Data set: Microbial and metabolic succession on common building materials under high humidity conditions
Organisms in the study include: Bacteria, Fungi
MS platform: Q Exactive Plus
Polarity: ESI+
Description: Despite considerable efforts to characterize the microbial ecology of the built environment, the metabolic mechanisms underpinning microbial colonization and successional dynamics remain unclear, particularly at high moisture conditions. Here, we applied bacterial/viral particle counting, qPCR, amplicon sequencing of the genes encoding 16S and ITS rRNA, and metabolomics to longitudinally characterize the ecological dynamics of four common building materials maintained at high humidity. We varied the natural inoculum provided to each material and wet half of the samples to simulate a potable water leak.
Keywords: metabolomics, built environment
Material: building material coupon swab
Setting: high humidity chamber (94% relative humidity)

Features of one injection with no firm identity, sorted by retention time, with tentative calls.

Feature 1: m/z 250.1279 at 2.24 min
84.0449 102 C4H6NO+ (C6H14O5 lost)
126.0548 236 C6H8NO2+ (C4H12O4 lost)
137.0461 44
138.0546 999 C7H8NO2+ (C3H12O4 lost)
144.0652 206 C6H10NO3+ (C4H10O3 lost)
149.0229 147
161.0957 82
168.0649 95 C8H10NO3+ (C2H10O3 lost)
186.0757 108 C8H12NO4+ (C2H8O2 lost)
204.0864 73 C8H14NO5+ (C2H6O lost)
Which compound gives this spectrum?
Tentatively CCOC1OC(CO)C(O)C(O)C1NC(C)=O (C10H19NO6, [M+H]+). Class: Organooxygen compounds.
Ranked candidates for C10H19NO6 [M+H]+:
- CCOC1OC(CO)C(O)C(O)C1NC(C)=O (0.64)
- something else (0.36)

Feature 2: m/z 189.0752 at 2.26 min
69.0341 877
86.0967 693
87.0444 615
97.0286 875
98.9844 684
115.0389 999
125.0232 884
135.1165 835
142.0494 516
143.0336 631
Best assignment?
Mass differences fit C2H6O to 143.0336. Small ions: 142.0494 C6H8NO3+, 115.0389 C5H7O3+, 97.0286 C5H5O2+, 87.0444 C4H7O2+, 69.0341 C4H5O+.

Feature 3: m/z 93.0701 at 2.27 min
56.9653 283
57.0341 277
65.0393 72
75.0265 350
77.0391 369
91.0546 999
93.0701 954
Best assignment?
Ion formula C7H9+; adduct and structure open. A better scan would help confirm this.

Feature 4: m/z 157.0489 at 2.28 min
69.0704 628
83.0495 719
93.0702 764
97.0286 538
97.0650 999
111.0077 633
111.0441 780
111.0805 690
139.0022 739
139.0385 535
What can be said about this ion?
Mass differences fit CH2O2 to 111.0441, C2H6O to 111.0077, C2H4O2 to 97.0286, C2H2O3 to 83.0495. Small ions: 111.0441 C6H7O2+, 111.0077 C5H3O3+, 97.0650 C6H9O+, 97.0286 C5H5O2+, 83.0495 C5H7O+, 69.0704 C5H9+.

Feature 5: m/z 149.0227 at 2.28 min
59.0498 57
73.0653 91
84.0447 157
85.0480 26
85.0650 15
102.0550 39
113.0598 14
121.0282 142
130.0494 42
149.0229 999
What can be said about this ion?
Best ion formula, uncertain: C8H5O3+. Possibly formed in the source.

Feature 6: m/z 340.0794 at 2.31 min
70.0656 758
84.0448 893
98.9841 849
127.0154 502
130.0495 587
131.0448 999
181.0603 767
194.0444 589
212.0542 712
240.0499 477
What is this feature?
Small ions: 130.0495 C5H8NO3+, 84.0448 C4H6NO+, 70.0656 C4H8N+.

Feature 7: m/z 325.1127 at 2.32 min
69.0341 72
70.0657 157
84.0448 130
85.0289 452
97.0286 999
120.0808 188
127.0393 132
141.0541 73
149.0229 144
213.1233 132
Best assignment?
Small ions: 127.0393 C6H7O3+, 120.0808 C8H10N+, 97.0286 C5H5O2+, 85.0289 C4H5O2+, 84.0448 C4H6NO+, 70.0657 C4H8N+, 69.0341 C4H5O+. Candidate ion formulas, none certain: C13H17N4O6+ (96% of fragment height).

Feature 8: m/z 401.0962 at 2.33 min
98.9844 999 H4O4P+
127.0153 790 C2H8O4P+
201.0517 256 C5H14O6P+
Identity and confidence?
Best ion formula, uncertain: C10H27O12P2+.
Ranked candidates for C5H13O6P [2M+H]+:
- 2,3-dihydroxypropyl ethyl hydrogen phosphate, CCOP(=O)(O)OCC(O)CO (0.30)
- 1,3-dihydroxypropan-2-yl ethyl hydrogen phosphate, CCOP(=O)(O)OC(CO)CO (0.19)
- something else (0.51)
